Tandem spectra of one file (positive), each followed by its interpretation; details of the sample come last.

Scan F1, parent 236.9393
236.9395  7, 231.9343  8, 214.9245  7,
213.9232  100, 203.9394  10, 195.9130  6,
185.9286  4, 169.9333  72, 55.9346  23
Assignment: Probably not a sample metabolite as such: iron adduct ion, FeC4H7NO5S+. Estimated probability 0.65. It comes off at 48 s. Energy setting: 30.

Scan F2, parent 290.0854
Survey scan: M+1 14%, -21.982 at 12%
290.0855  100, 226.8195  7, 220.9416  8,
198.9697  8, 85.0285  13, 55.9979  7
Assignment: Tentative composition C9H17NNaO8+. This ion alone may not settle the call. It comes off at 48 s. Energy setting: 30.

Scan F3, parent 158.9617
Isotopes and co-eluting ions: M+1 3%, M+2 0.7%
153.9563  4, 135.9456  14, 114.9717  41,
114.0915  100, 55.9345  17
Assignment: Reads as inorganic or metal-containing ion. Estimated probability 0.65. It comes off at 49 s. Energy setting: 30.

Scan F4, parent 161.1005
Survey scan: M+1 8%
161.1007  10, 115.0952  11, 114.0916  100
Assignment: C7H14NO3+; most likely C7H13NO3 as [M+H]+. No structure assigned. Likely class: Carboxylic acids and derivatives. What was isolated is the M+1 isotope of that ion. Estimated probability 0.92. It comes off at 49 s. Energy setting: 30.

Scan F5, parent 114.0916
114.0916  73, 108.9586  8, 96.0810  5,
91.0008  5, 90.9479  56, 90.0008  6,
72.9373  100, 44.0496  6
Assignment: Tentative composition C6H12NO+. Some main peaks are unassigned, so the spectrum may be mixed. The spectrum may be mixed. It comes off at 49 s. Energy setting: 30.

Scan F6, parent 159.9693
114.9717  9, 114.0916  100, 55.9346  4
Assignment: Reads as inorganic or metal-containing ion. This scan alone may not settle the call. Estimated probability 0.78. The spectrum may be mixed. It comes off at 49 s. Energy setting: 30.

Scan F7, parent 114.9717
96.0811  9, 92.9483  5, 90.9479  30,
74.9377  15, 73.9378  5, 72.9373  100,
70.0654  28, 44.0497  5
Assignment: Reads as inorganic or metal-containing ion. Estimated probability 0.80. It comes off at 49 s. Energy setting: 30.

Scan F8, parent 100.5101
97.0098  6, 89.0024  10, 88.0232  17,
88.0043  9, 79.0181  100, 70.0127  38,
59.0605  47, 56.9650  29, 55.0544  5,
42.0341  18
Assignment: Unknown. It comes off at 49 s. Energy setting: 30.

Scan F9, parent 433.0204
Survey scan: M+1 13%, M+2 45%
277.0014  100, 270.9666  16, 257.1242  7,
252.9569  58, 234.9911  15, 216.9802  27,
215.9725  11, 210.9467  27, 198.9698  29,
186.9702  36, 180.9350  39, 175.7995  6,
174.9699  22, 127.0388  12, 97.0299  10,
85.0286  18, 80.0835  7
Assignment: Neutral losses: C6H10O5 to 270.9666, C6H12O6 to 252.9569. Low-mass fragments fit 85.0286 C4H5O2+. It comes off at 49 s. Energy setting: 30.

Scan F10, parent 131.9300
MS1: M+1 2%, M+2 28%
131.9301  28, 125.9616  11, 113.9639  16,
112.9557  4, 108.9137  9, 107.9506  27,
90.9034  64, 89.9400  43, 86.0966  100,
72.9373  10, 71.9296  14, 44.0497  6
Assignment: Reads as inorganic or metal-containing ion. This scan alone may not settle the call. Estimated probability 0.78. It comes off at 50 s. Energy setting: 30.

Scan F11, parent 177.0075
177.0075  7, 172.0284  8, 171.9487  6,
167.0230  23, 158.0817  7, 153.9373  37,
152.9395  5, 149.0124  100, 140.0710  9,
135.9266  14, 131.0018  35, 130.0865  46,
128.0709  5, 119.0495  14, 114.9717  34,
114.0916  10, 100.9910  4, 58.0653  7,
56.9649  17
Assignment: Probably not a sample metabolite as such: iron adduct ion, FeC2H9N4O2+. Estimated probability 0.66. The spectrum may be mixed. It comes off at 50 s. Energy setting: 30.

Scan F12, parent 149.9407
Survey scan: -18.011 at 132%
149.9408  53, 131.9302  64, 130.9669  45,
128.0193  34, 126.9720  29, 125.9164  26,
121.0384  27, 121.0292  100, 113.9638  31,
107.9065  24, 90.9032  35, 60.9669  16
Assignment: Neutral losses: H2O to 131.9302, HCl to 113.9638. It comes off at 50 s. Energy setting: 30.

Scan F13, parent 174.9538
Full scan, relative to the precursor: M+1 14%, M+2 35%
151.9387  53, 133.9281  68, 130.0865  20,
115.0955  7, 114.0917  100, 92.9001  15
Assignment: Unassigned. It comes off at 50 s. Energy setting: 30.

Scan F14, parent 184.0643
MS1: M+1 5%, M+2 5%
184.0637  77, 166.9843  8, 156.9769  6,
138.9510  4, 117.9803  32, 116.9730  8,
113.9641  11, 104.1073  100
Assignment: Neutral losses: SO3 to 104.1073. C5H14NO4S+; most likely C5H13NO4S as [M+H]+. No structure assigned. Estimated probability 0.75. It comes off at 50 s. Energy setting: 30.
Candidates for C5H13NO4S [M+H]+, with the chance of each: choline sulfate, C[N+](C)(C)CCOS(=O)(=O)[O-] 47% | CCCNCCOS(=O)(=O)O (in silico) 3% | something else 50%

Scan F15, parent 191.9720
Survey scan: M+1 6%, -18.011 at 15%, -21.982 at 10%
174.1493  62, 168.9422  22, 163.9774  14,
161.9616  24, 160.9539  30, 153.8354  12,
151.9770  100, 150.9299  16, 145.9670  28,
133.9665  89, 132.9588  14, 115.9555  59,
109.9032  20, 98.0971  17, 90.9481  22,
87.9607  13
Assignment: Reads as inorganic or metal-containing ion. This scan alone may not settle the call. Estimated probability 0.78. It comes off at 50 s. Energy setting: 30.

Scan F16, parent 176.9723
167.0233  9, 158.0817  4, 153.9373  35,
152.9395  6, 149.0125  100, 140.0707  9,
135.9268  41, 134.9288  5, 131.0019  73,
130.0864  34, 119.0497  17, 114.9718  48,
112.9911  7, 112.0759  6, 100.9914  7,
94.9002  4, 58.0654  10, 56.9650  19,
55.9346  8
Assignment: Probably not a sample metabolite as such: iron adduct ion, FeC4H6N2ONa+. Estimated probability 0.66. The spectrum may be mixed. It comes off at 51 s. Energy setting: 30.

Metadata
Instrument: Thermo Orbitrap Exploris 120
Method: positive ion mode
Treatment: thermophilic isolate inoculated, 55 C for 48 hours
Group: thermophile
Material: sterilized milk culture
Strain: isolate GR1
This injection: chromatography: Reversed phase; ACQUITY UPLC HSS T3 (150 x 2.1mm,1.8um)
Dataset: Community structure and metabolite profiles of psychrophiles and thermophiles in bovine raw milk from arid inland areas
